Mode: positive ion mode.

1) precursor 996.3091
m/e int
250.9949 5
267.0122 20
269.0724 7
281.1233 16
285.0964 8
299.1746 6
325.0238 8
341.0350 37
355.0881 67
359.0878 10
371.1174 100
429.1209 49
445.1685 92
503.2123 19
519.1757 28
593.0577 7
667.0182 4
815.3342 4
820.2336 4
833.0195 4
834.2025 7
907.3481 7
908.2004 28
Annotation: Likely siloxane background ion. This scan alone may not settle the call. Confidence 0.93. It comes off at 23.0 min.

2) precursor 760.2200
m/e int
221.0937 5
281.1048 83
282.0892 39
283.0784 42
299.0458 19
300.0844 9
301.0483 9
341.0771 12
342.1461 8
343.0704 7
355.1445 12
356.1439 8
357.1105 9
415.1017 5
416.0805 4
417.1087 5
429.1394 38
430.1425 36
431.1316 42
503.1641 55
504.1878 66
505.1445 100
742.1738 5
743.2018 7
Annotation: Likely siloxane background ion. This scan alone may not settle the call. Confidence 0.93. It comes off at 22.7 min.

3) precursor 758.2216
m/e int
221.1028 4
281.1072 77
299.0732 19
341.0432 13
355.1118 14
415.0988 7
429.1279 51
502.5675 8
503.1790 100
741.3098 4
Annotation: Likely siloxane background ion. This scan alone may not settle the call. Confidence 0.93. It comes off at 22.9 min.

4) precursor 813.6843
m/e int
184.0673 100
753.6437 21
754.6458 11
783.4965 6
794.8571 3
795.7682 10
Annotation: Tentative composition C47H94N2O6P+. This scan alone may not settle the call. It comes off at 22.7 min.

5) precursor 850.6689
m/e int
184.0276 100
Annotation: Likely the lipid PC 42:3 (C50H94NO8P, [M+H-H2O]+). Confidence 0.74. It comes off at 22.9 min.
Fragment ions: 184.0276: C8H9O3P+•

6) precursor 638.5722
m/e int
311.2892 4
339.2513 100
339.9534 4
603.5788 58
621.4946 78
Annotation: The ion is C39H76NO5+. This scan alone may not settle the call. Some main peaks are unassigned, so the spectrum may be mixed. It comes off at 23.4 min.

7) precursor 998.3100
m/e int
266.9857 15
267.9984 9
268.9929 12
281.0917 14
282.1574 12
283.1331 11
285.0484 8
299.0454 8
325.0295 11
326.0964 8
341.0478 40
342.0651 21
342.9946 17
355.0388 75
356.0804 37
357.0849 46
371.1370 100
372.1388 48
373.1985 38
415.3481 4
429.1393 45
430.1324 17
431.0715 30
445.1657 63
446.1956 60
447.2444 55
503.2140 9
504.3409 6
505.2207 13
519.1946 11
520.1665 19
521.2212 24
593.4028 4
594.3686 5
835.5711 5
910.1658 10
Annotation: Likely siloxane background ion. This scan alone may not settle the call. Confidence 0.93. It comes off at 23.0 min.

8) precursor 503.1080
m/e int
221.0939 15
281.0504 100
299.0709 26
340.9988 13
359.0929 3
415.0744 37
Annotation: Likely siloxane background ion. This scan alone may not settle the call. Confidence 0.93. It comes off at 22.8 min.

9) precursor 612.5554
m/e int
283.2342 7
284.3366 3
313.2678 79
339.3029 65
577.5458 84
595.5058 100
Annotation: The ion is C37H74NO5+. This scan alone may not settle the call. Some main peaks are unassigned, so the spectrum may be mixed. It comes off at 23.3 min.

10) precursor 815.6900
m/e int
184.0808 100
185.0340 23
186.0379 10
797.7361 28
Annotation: Tentative composition C47H94N2O6P+. The selected precursor is its M+2 isotope peak. It comes off at 23.4 min.

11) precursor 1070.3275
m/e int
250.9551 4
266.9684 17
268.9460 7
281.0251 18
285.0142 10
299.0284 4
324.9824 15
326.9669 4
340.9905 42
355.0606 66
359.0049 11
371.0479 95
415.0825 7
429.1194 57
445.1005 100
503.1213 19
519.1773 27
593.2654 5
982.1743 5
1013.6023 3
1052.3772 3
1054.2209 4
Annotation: Likely siloxane background ion. This scan alone may not settle the call. Confidence 0.93. It comes off at 23.6 min.

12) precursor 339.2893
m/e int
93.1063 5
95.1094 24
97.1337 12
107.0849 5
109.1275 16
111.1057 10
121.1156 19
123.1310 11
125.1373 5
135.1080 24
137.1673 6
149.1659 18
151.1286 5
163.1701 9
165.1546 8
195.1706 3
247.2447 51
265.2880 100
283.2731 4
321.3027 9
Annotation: The ion is C21H39O3+. It comes off at 23.4 min.

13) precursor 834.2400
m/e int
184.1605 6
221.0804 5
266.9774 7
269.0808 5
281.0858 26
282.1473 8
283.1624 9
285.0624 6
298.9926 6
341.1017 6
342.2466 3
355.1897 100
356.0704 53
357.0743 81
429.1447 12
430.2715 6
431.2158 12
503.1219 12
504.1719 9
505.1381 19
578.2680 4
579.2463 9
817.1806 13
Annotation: Likely siloxane background ion. This scan alone may not settle the call. Confidence 0.93. It comes off at 23.7 min.

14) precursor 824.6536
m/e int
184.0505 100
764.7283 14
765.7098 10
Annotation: Tentative composition C48H91NO7P+. Confidence 0.72. It comes off at 23.0 min.

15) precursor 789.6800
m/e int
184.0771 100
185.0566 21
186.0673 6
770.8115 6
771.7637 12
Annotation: Tentatively the lipid SM 40:0;O2 (C45H93N2O6P, [M+H]+). This ion alone may not settle the call. Confidence 0.58. It comes off at 23.4 min.

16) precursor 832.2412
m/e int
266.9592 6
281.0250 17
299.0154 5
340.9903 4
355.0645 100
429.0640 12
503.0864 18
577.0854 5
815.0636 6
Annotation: Likely siloxane background ion. This scan alone may not settle the call. Confidence 0.93. It comes off at 23.6 min.

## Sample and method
MS platform: LTQ Velos ETD
Method: LC-MS/MS lipidomics, positive mode
Run type: pooled QC
Dataset: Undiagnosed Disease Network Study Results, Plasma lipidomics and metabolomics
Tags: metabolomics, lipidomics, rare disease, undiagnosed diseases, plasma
